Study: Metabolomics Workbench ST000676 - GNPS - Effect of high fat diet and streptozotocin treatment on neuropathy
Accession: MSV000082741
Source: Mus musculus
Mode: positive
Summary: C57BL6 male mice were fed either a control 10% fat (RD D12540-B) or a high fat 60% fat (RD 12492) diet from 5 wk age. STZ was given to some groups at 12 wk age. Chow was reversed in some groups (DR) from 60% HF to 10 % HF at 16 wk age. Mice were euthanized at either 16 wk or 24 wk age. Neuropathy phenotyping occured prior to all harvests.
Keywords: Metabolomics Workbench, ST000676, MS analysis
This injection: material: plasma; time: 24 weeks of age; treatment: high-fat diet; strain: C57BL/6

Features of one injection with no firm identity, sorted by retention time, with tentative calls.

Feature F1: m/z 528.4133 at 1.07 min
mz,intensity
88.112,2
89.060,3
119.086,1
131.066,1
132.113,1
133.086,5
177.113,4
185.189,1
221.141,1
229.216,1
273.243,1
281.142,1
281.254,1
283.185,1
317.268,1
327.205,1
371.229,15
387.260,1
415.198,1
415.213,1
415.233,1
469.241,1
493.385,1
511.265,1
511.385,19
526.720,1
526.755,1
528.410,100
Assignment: [M+NH4]+ of C26H54O9; a weak lead is CCCCCCCCCCOCCOCCOCCOCCOCCOCCOCCOCCO or something close to it. Class: Organooxygen compounds.
Ranked candidates for C26H54O9 [M+NH4]+: CCCCCCCCCCOCCOCCOCCOCCOCCOCCOCCOCCO, p=0.55; CC(C)CCCCCCCOCCOCCOCCOCCOCCOCCOCCOCCO, p=0.04; CCCCCC(CCC)COCCOCCOCCOCCOCCOCCOCCOCCO, p=0.04; something else, p=0.37
Annotated peaks: 528.410 = C26H58NO9+ (precursor); 511.385 = C26H55O9+ loss of NH3; 371.229 = C16H35O9+; 273.243 = C16H33O3+; 229.216 = C14H29O2+; 185.189 = C12H25O+; 177.113 = C8H17O4+; 133.086 = C6H13O3+; 119.086 = C9H11+; 89.060 = C4H9O2+

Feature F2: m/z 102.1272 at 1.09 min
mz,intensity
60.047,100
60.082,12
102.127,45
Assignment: Ion C6H16N+, likely [M+H]+ of C6H15N; structure open.

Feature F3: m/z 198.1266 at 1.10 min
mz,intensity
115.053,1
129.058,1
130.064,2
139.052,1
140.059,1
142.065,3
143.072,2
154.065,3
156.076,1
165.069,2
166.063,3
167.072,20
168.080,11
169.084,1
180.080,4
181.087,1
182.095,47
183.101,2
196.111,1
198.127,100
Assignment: Ion C14H16N+, likely [M+H]+ of C14H15N; structure open.
Annotated peaks: 198.127 = C14H16N+ (precursor); 182.095 = C13H12N+ loss of CH4; 168.080 = C12H10N+ loss of C2H6; 154.065 = C11H8N+ loss of C3H8; 142.065 = C10H8N+ loss of C4H8

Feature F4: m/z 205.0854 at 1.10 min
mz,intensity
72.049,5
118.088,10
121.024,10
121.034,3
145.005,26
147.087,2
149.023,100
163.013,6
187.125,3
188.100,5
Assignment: Ion formula probably C12H13O3+. A better scan would help confirm this.
Annotated peaks: 149.023 = C8H5O3+ loss of C4H8

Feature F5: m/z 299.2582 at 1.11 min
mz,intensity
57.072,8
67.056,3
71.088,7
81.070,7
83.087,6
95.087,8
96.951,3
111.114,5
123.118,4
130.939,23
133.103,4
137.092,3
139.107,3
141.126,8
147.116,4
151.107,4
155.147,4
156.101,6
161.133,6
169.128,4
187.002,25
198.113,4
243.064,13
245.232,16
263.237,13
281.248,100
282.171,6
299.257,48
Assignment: Ion C18H35O3+, likely [M+H]+ of C18H34O3; structure open. A better scan would help confirm this.
Ranked candidates for C18H34O3 [M+H]+: 10-Oxooctadecanoic acid, CCCCCCCCC(=O)CCCCCCCCC(=O)O, p=0.12; 12-Oxooctadecanoic acid, CCCCCCC(=O)CCCCCCCCCCC(=O)O, p=0.06; 4-Oxooctadecanoic acid, CCCCCCCCCCCCCCC(=O)CCC(=O)O, p=0.03; something else, p=0.79
Annotated peaks: 299.257 = C18H35O3+ (precursor); 281.248 = C18H33O2+ loss of H2O; 263.237 = C18H31O+ loss of 2 H2O; 161.133 = C12H17+; 147.116 = C11H15+; 123.118 = C9H15+; 95.087 = C7H11+; 83.087 = C6H11+; 81.070 = C6H9+

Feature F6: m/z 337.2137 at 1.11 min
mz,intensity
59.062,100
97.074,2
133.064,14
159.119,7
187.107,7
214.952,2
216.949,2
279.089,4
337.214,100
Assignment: Candidate ion formulas, none certain: C18H29N2O4+ 0.27. Low-mass fragments fit 59.062 C2H7N2+.

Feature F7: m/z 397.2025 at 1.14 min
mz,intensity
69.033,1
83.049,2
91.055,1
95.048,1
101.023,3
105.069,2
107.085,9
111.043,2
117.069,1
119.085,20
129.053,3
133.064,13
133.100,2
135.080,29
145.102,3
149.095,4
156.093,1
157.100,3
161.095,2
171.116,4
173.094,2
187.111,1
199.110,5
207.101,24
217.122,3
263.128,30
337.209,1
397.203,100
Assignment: Ion formula probably C24H29O5+.
Ranked candidates for C24H30O6 [M+H-H2O]+: Dimethyldibenzylidene sorbitol, Cc1ccc(C2OC3COC(c4ccc(C)c(C)c4)OC3C(C(O)CO)O2)cc1C, p=0.10; Cc1cc(C)cc(C2OC3COC(c4cc(C)cc(C)c4)OC3C(C(O)CO)O2)c1, p=0.03; something else, p=0.87
Annotated peaks: 397.203 = C24H29O5+ (precursor); 263.128 = C15H19O4+; 217.122 = C14H17O2+; 207.101 = C12H15O3+; 171.116 = C13H15+; 161.095 = C11H13O+; 157.100 = C12H13+; 149.095 = C10H13O+; 145.102 = C11H13+; 135.080 = C9H11O+; 133.064 = C9H9O+; 119.085 = C9H11+; 111.043 = C6H7O2+; 107.085 = C8H11+; 105.069 = C8H9+; 101.023 = C4H5O3+; 95.048 = C6H7O+; 91.055 = C7H7+; 83.049 = C5H7O+

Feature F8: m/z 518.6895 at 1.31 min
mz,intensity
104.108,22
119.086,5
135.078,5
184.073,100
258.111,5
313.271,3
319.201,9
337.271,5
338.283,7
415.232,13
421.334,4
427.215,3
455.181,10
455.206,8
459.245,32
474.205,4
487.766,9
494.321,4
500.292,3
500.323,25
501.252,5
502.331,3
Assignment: Low-mass fragments fit 119.086 C9H11+, 104.108 C5H14NO+. Often a marker: 104.108 (choline); isomers are possible.

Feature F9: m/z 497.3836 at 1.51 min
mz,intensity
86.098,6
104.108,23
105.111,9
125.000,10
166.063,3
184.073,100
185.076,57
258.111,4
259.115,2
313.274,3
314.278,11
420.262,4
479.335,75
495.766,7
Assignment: Low-mass fragments fit 104.108 C5H14NO+, 86.098 C5H12N+. Often a marker: 104.108 (choline); isomers are possible.

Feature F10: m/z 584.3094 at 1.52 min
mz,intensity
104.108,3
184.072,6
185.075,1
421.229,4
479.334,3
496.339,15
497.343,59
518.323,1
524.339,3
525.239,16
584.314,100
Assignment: A weak lead: LPC 20:3, C28H52NO7P, [M+K]+. Another ion of the same compound would help confirm this.
Annotated peaks: 584.314 = C28H52KNO7P+ (precursor); 525.239 = C25H43KO7P+ loss of C3H9N; 421.229 = C22H39KO3P+; 104.108 = C5H14NO+

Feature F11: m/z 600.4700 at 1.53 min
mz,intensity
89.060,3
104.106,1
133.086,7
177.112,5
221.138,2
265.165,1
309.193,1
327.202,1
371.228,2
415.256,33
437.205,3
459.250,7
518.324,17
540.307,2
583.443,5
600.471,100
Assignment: [M+NH4]+ of C30H62O10; a weak lead is Polidocanol, CCCCCCCCCCCCOCCOCCOCCOCCOCCOCCOCCOCCOCCO or something close to it.
Ranked candidates for C30H62O10 [M+NH4]+: Polidocanol, CCCCCCCCCCCCOCCOCCOCCOCCOCCOCCOCCOCCOCCO, p=0.66; CCCCCCCCCCC(C)OCCOCCOCCOCCOCCOCCOCCOCCOCCO (in silico), p=0.03; something else, p=0.31
Annotated peaks: 600.471 = C30H66NO10+ (precursor); 583.443 = C30H63O10+ loss of NH3; 415.256 = C18H39O10+; 371.228 = C16H35O9+; 221.138 = C10H21O5+; 177.112 = C8H17O4+; 133.086 = C6H13O3+; 89.060 = C4H9O2+

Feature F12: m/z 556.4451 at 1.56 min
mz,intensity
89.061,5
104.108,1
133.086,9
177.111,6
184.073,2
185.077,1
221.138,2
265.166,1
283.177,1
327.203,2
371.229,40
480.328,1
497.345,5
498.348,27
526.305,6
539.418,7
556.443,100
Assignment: [M+NH4]+ of C28H58O9; a weak lead is Octaethylene glycol monododecyl ether, CCCCCCCCCCCCOCCOCCOCCOCCOCCOCCOCCOCCO or something close to it.
Ranked candidates for C28H58O9 [M+NH4]+: Octaethylene glycol monododecyl ether, CCCCCCCCCCCCOCCOCCOCCOCCOCCOCCOCCOCCO, p=0.67; something else, p=0.33
Annotated peaks: 556.443 = C28H62NO9+ (precursor); 539.418 = C28H59O9+ loss of NH3; 371.229 = C16H35O9+; 327.203 = C14H31O8+; 221.138 = C10H21O5+; 177.111 = C8H17O4+; 133.086 = C6H13O3+; 89.061 = C4H9O2+

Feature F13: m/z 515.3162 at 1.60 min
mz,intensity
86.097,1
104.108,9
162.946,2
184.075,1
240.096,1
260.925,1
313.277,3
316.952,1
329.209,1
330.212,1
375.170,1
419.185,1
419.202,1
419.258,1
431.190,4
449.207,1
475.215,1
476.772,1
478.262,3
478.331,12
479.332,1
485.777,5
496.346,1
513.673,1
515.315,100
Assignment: Low-mass fragments fit 104.108 C5H14NO+, 86.097 C5H12N+. Often a marker: 104.108 (choline); isomers are possible.

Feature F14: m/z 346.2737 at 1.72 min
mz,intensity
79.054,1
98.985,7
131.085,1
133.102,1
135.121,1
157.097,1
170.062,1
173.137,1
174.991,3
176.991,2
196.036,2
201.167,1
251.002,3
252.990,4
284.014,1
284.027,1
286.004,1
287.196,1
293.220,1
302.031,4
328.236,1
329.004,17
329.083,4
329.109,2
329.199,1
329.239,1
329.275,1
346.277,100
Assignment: Ion formula probably C22H36NO2+. A better scan would help confirm this.

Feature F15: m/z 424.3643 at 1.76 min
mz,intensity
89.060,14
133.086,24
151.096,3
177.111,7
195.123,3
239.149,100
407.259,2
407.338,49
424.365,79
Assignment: [M+NH4]+ of C22H46O6; probably Laureth-5, CCCCCCCCCCCCOCCOCCOCCOCCOCCO or a near isomer. Class: Organooxygen compounds.
Ranked candidates for C22H46O6 [M+NH4]+: Laureth-5, CCCCCCCCCCCCOCCOCCOCCOCCOCCO, p=0.78; CCCCCCCCCCC(C)OCCOCCOCCOCCOCCO, p=0.04; something else, p=0.18
Annotated peaks: 424.365 = C22H50NO6+ (precursor); 407.338 = C22H47O6+ loss of NH3; 239.149 = C10H23O6+

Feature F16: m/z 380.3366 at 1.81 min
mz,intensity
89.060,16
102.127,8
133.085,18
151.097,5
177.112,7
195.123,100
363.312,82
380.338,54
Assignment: [M+NH4]+ of C20H42O5; probably 3,6,9,12-Tetraoxatetracosan-1-ol, CCCCCCCCCCCCOCCOCCOCCOCCO or a near isomer. Class: Organooxygen compounds.
Ranked candidates for C20H42O5 [M+NH4]+: 3,6,9,12-Tetraoxatetracosan-1-ol, CCCCCCCCCCCCOCCOCCOCCOCCO, p=0.79; 2-[2-[2-[2-(3-methylundecoxy)ethoxy]ethoxy]ethoxy]ethanol, CCCCCCCCC(C)CCOCCOCCOCCOCCO, p=0.04; something else, p=0.17
Annotated peaks: 380.338 = C20H46NO5+ (precursor); 363.312 = C20H43O5+ loss of NH3; 195.123 = C8H19O5+; 151.097 = C6H15O4+

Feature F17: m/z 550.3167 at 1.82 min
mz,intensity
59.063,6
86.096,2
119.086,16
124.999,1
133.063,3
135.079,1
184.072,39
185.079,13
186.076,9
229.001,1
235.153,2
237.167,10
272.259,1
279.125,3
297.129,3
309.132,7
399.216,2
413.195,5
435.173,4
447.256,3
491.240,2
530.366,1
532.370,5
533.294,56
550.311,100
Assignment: Candidate ion formulas, none certain: C28H49NNaO6S+ 0.16. Low-mass fragments fit 119.086 C9H11+.

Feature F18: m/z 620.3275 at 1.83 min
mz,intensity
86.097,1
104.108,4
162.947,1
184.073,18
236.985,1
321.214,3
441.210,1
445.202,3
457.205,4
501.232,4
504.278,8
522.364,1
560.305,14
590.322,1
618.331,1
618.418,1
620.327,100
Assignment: Losses from the precursor: C2H4O2 to 560.305. Low-mass fragments fit 104.108 C5H14NO+. Often a marker: 104.108 (choline); isomers are possible.

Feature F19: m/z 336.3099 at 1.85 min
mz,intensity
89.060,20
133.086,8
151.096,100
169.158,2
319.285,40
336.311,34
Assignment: [M+NH4]+ of C18H38O4; probably Triethylene Glycol Monododecyl Ether, CCCCCCCCCCCCOCCOCCOCCO or a near isomer.
Ranked candidates for C18H38O4 [M+NH4]+: Triethylene Glycol Monododecyl Ether, CCCCCCCCCCCCOCCOCCOCCO, p=0.80; 2-[2-[2-(10-methylundecoxy)ethoxy]ethoxy]ethanol, CC(C)CCCCCCCCCOCCOCCOCCO, p=0.03; something else, p=0.17
Annotated peaks: 336.311 = C18H42NO4+ (precursor); 319.285 = C18H39O4+ loss of NH3; 151.096 = C6H15O4+
